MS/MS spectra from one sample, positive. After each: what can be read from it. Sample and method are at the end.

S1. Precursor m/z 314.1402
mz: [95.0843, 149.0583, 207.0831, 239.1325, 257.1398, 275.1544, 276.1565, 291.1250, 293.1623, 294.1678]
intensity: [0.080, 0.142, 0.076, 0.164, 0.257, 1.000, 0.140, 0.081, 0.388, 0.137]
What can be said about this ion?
Ion formula probably C18H20NO4+. A better scan would help confirm this. Some main peaks are unassigned, so the spectrum may be mixed. RT = 423 s

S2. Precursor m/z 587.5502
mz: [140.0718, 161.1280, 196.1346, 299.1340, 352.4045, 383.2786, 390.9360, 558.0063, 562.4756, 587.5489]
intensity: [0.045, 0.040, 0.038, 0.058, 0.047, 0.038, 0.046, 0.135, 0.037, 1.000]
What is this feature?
The ion is C36H72N2NaO2+. This ion alone may not settle the call. RT = 554 s

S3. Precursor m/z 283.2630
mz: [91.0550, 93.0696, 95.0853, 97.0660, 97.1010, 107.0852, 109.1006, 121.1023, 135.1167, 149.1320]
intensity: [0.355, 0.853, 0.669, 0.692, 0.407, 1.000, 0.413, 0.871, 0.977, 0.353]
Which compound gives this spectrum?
Ion C18H35O2+, likely [M+H]+ of C18H34O2; structure open. Estimated probability 0.84. RT = 512 s.
Peaks: 91.0550 C7H7+ (C11H28O2 lost); 93.0696 C7H9+ (C11H26O2 lost); 95.0853 C7H11+ (C11H24O2 lost); 97.1010 C7H13+ (C11H22O2 lost); 107.0852 C8H11+ (C10H24O2 lost); 109.1006 C8H13+ (C10H22O2 lost); 135.1167 C10H15+ (C8H20O2 lost); 149.1320 C11H17+ (C7H18O2 lost)

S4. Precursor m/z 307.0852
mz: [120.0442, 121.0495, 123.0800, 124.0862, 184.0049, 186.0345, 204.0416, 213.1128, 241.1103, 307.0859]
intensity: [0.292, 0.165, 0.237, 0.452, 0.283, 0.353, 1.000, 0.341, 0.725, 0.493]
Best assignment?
The ion is C13H15N4O3S+. Likely class: Benzene and substituted derivatives. Estimated probability 1.00. RT = 157 s.
Peaks: 120.0442 C7H6NO+ (C6H9N3O2S lost); 123.0800 C8H11O+ (C5H4N4O2S lost); 124.0862 C6H10N3+ (C7H5NO3S lost); 184.0049 C5H4N4O2S+•; 186.0345 C8H10O3S+•; 213.1128 C12H13N4+ (CH2O3S lost); 307.0859 C13H15N4O3S+ precursor

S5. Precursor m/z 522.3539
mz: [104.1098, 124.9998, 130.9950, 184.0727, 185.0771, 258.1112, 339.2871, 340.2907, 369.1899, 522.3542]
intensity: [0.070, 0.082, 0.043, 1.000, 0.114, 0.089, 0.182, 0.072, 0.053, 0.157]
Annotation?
The ion is C26H53NO7P+. Likely class: Glycerophospholipids. A better scan would help confirm this. Estimated probability 0.97. RT = 402 s.
Peaks: 124.9998 C2H6O4P+; 184.0727 C5H15NO4P+; 522.3542 C26H53NO7P+ precursor

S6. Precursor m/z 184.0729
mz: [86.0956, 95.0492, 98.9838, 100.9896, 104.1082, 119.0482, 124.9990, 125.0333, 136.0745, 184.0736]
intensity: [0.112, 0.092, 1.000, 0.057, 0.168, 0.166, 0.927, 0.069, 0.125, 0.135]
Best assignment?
The ion is C5H15NO4P+. A better scan would help confirm this. Estimated probability 0.97. RT = 21 s.
Peaks: 86.0956 C5H12N+ (H3PO4 lost); 98.9838 H4O4P+ (C5H11N lost); 124.9990 C2H6O4P+ (C3H9N lost); 184.0736 C5H15NO4P+ precursor

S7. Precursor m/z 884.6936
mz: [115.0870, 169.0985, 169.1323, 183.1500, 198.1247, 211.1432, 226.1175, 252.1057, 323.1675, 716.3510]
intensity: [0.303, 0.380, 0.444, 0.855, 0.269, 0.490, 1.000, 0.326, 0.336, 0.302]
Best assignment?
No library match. No formula scored well. Small ions: 115.0870 C5H11N2O+. RT = 300 s

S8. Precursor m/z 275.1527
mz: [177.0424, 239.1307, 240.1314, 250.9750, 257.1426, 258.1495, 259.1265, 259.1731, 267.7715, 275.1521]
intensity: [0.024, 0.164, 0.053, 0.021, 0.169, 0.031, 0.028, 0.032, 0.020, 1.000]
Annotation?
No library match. No formula scored well. Losses from the precursor: H2O to 257.1426, 2 H2O to 239.1307. RT = 420 s

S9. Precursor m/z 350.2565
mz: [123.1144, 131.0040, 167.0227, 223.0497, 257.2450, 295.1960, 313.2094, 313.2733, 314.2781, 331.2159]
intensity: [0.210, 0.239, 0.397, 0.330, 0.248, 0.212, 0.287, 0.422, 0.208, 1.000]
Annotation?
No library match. No formula scored well. RT = 478 s

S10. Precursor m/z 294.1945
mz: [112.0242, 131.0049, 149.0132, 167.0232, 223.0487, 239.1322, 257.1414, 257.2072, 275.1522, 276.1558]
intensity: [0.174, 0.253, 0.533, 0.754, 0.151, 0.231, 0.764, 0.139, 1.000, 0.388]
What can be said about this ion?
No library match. No formula scored well. RT = 388 s

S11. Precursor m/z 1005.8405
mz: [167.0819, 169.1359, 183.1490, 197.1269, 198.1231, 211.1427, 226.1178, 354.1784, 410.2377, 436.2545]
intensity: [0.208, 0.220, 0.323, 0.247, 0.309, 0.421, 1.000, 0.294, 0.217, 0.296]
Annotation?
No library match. No formula scored well. RT = 307 s

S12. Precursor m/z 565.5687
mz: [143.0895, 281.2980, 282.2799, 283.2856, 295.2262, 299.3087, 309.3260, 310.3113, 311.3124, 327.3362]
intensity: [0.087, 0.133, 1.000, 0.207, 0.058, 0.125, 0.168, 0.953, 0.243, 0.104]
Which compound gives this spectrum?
Likely N-[2-(hexadecanoylamino)ethyl]octadecanamide, CCCCCCCCCCCCCCCCCC(=O)NCCNC(=O)CCCCCCCCCCCCCCC or a close isomer (C36H72N2O2, [M+H]+). Estimated probability 0.72. RT = 550 s.
Ranked candidates for C36H72N2O2 [M+H]+: 0.72 N-[2-(hexadecanoylamino)ethyl]octadecanamide, CCCCCCCCCCCCCCCCCC(=O)NCCNC(=O)CCCCCCCCCCCCCCC; 0.28 not listed
Peaks: 282.2799 C18H36NO+; 309.3260 C20H41N2+; 310.3113 C20H40NO+; 327.3362 C20H43N2O+

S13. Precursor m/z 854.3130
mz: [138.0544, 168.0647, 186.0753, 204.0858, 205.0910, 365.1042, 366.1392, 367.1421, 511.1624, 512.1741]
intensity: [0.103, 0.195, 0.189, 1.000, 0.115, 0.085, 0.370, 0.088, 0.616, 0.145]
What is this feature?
Likely Glycan LNFP I, CC(=O)NC1C(OC2C(O)C(CO)OC(OC3C(CO)OC(O)C(O)C3O)C2O)OC(CO)C(O)C1OC1OC(CO)C(O)C(O)C1OC1OC(C)C(O)C(O)C1O or a close isomer (C32H55NO25, [M+H]+). Likely class: Organooxygen compounds. A better scan would help confirm this. Estimated probability 0.88. RT = 28 s.
Ranked candidates for C32H55NO25 [M+H]+: 0.05 CC(=O)NC1C(OC2C(CO)OC(OC3C(CO)OC(O)C(O)C3O)C(O)C2O)OC(CO)C(OC2OC(CO)C(O)C(O)C2O)C1OC1OC(C)C(O)C(O)C1O; 0.05 Glycan LNFP III, CC(=O)NC1C(OC2C(O)C(CO)OC(OC3C(CO)OC(O)C(O)C3O)C2O)OC(CO)C(OC2OC(CO)C(O)C(O)C2O)C1OC1OC(C)C(O)C(O)C1O; 0.04 Glycan LNFP I, CC(=O)NC1C(OC2C(O)C(CO)OC(OC3C(CO)OC(O)C(O)C3O)C2O)OC(CO)C(O)C1OC1OC(CO)C(O)C(O)C1OC1OC(C)C(O)C(O)C1O; 0.04 Lacto-N-fucopentaose-2, CC(=O)NC1C(OC2C(O)C(CO)OC(OC(C(O)CO)C(O)C(O)C=O)C2O)OC(CO)C(OC2OC(C)C(O)C(O)C2O)C1OC1OC(CO)C(O)C(O)C1O; 0.03 CC(=O)NC1C(OC2C(O)C(CO)OC(OC3C(CO)OC(O)C(O)C3O)C2O)OC(CO)C(OC2OC(C)C(O)C(O)C2O)C1OC1OC(CO)C(O)C(O)C1O; 0.79 not listed
Peaks: 138.0544 C7H8NO2+; 168.0647 C8H10NO3+; 186.0753 C8H12NO4+; 204.0858 C8H14NO5+; 366.1392 C14H24NO10+; 512.1741 C20H32O15+•

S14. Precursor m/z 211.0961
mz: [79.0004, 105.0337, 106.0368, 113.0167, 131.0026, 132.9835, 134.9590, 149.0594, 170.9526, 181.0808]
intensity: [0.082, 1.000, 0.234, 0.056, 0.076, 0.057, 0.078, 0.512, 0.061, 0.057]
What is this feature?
Tentatively 2-(2-Hydroxyethoxy)ethyl benzoate, O=C(OCCOCCO)c1ccccc1 (C11H14O4, [M+H]+). Likely class: Benzene and substituted derivatives. A better scan would help confirm this. Estimated probability 0.66. RT = 222 s.
Ranked candidates for C11H14O4 [M+H]+: 0.66 2-(2-Hydroxyethoxy)ethyl benzoate, O=C(OCCOCCO)c1ccccc1; 0.34 not listed
Peaks: 105.0337 C7H5O+ (C4H10O3 lost); 149.0594 C9H9O2+ (C2H6O2 lost)

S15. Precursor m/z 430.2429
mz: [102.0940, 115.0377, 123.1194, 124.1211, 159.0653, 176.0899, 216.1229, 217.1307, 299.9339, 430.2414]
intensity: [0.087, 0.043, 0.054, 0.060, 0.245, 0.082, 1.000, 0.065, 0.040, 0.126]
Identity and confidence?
Ion formula probably C21H36NO8+. A better scan would help confirm this. Estimated probability 0.82. RT = 205 s.
Peaks: 159.0653 C7H11O4+; 216.1229 C10H18NO4+; 430.2414 C21H36NO8+ precursor

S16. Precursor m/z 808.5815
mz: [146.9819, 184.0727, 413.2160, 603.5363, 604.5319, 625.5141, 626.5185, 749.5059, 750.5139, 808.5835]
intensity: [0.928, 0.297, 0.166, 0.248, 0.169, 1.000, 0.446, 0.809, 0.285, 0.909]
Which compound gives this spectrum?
The ion is C44H84NNaO8P+. Likely class: Glycerophospholipids. Estimated probability 0.95. RT = 492 s.
Peaks: 146.9819 C2H5NaO4P+; 603.5363 C39H71O4+; 749.5059 C41H75NaO8P+ (C3H9N lost); 750.5139 C41H76NaO8P+•; 808.5835 C44H84NNaO8P+ precursor

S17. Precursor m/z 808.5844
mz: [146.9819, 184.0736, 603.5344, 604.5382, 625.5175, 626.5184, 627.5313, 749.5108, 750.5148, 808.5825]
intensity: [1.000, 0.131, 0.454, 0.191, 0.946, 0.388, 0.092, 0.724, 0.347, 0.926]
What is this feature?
The ion is C44H84NNaO8P+. Likely class: Glycerophospholipids. Estimated probability 0.95. RT = 514 s.
Peaks: 146.9819 C2H5NaO4P+; 749.5108 C41H75NaO8P+ (C3H9N lost)

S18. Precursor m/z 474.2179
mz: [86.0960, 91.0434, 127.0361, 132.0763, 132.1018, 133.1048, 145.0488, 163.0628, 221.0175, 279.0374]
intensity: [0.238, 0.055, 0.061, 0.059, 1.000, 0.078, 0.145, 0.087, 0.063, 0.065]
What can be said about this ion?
Ion formula probably C18H36NO13+. This ion alone may not settle the call. Estimated probability 0.53. RT = 24 s.
Peaks: 86.0960 C5H12N+; 132.1018 C6H14NO2+; 145.0488 C6H9O4+

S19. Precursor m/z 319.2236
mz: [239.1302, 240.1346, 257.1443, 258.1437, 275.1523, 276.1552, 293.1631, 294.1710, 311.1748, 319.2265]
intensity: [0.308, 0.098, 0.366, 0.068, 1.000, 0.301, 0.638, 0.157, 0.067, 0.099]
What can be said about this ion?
The ion is C18H32NaO3+. This ion alone may not settle the call. Some main peaks are unassigned, so the spectrum may be mixed. RT = 418 s

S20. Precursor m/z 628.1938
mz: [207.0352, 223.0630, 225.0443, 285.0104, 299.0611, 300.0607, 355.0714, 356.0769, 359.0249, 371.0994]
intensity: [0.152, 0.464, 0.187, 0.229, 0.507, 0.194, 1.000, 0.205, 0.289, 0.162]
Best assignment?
Reads as siloxane background ion. Estimated probability 0.95. RT = 543 s

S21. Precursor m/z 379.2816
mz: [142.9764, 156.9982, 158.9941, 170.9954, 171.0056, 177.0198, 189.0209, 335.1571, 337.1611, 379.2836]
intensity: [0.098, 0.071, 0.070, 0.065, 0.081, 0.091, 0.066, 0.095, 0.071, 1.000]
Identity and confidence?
The ion is C21H40NaO4+. This ion alone may not settle the call. RT = 486 s

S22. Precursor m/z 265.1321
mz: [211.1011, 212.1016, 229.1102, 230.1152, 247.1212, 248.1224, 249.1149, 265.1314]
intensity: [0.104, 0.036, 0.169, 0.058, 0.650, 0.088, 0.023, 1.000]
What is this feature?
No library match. No formula scored well. Losses from the precursor: H2O to 247.1212, 2 H2O to 229.1102, 3 H2O to 211.1011. RT = 367 s

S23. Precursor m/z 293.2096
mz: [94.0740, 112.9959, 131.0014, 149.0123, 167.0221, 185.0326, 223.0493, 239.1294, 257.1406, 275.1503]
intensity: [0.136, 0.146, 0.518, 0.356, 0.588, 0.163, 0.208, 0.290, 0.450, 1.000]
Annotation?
Ion formula probably C18H29O3+. A better scan would help confirm this. Some main peaks are unassigned, so the spectrum may be mixed. RT = 387 s

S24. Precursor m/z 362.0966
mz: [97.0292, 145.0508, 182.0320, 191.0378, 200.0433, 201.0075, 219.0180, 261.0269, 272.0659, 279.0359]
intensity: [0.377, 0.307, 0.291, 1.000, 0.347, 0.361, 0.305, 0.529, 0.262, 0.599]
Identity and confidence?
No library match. No formula scored well. Losses from the precursor: C6H10O5 to 200.0433, C6H12O6 to 182.0320. Small ions: 97.0292 C5H5O2+. RT = 22 s

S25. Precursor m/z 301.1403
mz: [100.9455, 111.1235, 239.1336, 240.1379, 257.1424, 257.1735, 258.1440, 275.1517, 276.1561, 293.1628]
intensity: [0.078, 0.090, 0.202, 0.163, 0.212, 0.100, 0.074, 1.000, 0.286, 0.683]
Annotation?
The ion is C16H22NaO4+. This ion alone may not settle the call. Some main peaks are unassigned, so the spectrum may be mixed. RT = 418 s

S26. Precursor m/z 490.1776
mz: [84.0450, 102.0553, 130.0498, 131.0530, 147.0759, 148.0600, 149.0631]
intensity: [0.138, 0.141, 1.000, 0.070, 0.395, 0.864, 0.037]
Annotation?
Probably not a sample metabolite as such: magnesium adduct ion, MgC17H30N4O11+. Estimated probability 0.56. RT = 18 s

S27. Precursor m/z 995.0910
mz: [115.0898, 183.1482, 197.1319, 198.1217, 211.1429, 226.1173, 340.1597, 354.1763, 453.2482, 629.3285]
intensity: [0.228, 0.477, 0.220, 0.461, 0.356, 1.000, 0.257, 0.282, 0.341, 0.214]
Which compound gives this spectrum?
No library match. No formula scored well. RT = 308 s

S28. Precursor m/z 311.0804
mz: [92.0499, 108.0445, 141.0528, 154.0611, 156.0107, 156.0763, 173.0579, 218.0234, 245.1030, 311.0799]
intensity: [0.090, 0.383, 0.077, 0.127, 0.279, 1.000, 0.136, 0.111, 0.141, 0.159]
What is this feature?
Likely Sulfadimethoxine, COc1cc(NS(=O)(=O)c2ccc(N)cc2)nc(OC)n1 (C12H14N4O4S, [M+H]+). Likely class: Benzene and substituted derivatives. Estimated probability 0.79. RT = 231 s.
Ranked candidates for C12H14N4O4S [M+H]+: 0.79 Sulfadimethoxine, COc1cc(NS(=O)(=O)c2ccc(N)cc2)nc(OC)n1; 0.09 sulphamoprine, COc1cc(OC)nc(NS(=O)(=O)c2ccc(N)cc2)n1; 0.05 Sulfadoxine, COc1ncnc(NS(=O)(=O)c2ccc(N)cc2)c1OC; 0.07 not listed
Peaks: 92.0499 C6H6N+ (*c1ccc(N)cc1); 108.0445 C6H6NO+; 154.0611 C6H8N3O2+ (*Nc1cc(OC)nc(OC)n1); 156.0107 C6H6NO2S+ (*S(=O)(=O)c1ccc(N)cc1); 156.0763 C6H10N3O2+ (*Nc1cc(OC)nc(OC)n1); 173.0579 C9H7N3O+•; 218.0234 C6H8N3O4S+ (*S(=O)(=O)Nc1cc(OC)nc(OC)n1); 245.1030 C12H13N4O2+ (H2O2S lost); 311.0799 C12H15N4O4S+ precursor

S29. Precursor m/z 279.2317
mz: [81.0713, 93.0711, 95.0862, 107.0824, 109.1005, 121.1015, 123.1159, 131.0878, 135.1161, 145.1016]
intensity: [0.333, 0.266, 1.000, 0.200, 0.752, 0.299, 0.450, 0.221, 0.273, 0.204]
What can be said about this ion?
The ion is C18H31O2+. A better scan would help confirm this. Estimated probability 0.98. RT = 462 s.
Peaks: 95.0862 C7H11+ (C11H20O2 lost); 109.1005 C8H13+ (C10H18O2 lost); 121.1015 C9H13+ (C9H18O2 lost); 123.1159 C9H15+ (C9H16O2 lost); 135.1161 C10H15+ (C8H16O2 lost); 145.1016 C11H13+ (C7H18O2 lost)

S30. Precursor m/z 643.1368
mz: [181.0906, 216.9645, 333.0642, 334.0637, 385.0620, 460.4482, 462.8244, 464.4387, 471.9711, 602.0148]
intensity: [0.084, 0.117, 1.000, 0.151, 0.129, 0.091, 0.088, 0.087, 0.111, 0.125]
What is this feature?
Ion formula probably C24H28N8NaO8S2+. A better scan would help confirm this. Estimated probability 0.78. RT = 234 s

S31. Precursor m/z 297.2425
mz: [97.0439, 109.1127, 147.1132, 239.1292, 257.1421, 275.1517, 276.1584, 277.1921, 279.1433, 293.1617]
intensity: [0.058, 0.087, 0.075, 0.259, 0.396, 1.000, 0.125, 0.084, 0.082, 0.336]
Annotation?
Ion formula probably C18H33O3+. A better scan would help confirm this. Some main peaks are unassigned, so the spectrum may be mixed. RT = 421 s

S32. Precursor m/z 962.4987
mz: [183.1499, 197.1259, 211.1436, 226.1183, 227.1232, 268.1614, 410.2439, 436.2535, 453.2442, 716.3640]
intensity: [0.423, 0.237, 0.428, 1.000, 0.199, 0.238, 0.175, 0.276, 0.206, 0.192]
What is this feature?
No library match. No formula scored well. RT = 304 s

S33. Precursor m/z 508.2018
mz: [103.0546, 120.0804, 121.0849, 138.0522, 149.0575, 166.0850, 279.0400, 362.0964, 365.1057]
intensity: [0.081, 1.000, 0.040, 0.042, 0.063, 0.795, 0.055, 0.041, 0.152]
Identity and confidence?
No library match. No formula scored well. Small ions: 120.0804 C8H10N+, 103.0546 C8H7+. Possible markers: 120.0804 (phenylalanine immonium). RT = 31 s

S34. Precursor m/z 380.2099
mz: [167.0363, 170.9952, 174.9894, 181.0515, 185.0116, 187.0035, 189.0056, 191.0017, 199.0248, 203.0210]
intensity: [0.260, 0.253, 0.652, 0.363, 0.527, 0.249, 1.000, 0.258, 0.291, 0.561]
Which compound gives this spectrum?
Reads as metal adduct ion. Estimated probability 0.60. RT = 512 s

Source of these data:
Sample origin: Homo sapiens
Mass spectrometer: maXis
Study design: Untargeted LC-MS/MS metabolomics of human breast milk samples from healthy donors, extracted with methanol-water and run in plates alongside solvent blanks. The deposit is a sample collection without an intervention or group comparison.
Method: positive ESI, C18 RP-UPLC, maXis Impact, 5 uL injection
Clinical group: healthy
Material: breast milk
Extract: methanol-water (4:1)
Keywords: breast milk, GNPS, SEED CMI
